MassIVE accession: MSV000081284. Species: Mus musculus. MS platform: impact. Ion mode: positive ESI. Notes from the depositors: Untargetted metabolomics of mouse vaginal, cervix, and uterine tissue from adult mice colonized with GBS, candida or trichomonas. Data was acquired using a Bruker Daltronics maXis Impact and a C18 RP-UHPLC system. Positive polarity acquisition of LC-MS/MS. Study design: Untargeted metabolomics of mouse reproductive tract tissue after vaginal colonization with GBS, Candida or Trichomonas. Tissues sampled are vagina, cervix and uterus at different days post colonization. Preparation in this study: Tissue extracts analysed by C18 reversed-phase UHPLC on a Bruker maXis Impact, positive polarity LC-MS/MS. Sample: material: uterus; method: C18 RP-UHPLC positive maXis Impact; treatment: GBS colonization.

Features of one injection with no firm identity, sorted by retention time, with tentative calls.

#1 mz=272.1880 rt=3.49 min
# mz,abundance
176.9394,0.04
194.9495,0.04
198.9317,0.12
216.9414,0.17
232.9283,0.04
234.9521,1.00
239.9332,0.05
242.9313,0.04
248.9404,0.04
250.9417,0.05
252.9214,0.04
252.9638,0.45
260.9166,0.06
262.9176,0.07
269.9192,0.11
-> Likely inorganic or metal-containing ion.

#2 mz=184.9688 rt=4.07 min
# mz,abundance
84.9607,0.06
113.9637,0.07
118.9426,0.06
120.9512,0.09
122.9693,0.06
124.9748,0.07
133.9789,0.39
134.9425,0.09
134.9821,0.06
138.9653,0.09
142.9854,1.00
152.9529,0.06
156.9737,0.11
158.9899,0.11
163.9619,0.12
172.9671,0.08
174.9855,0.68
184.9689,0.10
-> Likely inorganic or metal-containing ion.

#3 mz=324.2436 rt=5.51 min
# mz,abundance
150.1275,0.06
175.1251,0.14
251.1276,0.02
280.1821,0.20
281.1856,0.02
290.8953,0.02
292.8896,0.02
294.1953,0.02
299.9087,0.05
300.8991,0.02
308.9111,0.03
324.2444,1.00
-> Ion formula probably C21H30N3+. This scan alone may not settle the call.

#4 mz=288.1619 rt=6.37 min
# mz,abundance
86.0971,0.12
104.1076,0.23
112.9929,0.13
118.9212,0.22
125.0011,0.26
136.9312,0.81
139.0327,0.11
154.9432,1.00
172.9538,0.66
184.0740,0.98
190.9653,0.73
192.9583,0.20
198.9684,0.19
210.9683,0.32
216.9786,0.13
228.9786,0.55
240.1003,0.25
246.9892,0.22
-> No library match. No confident formula.
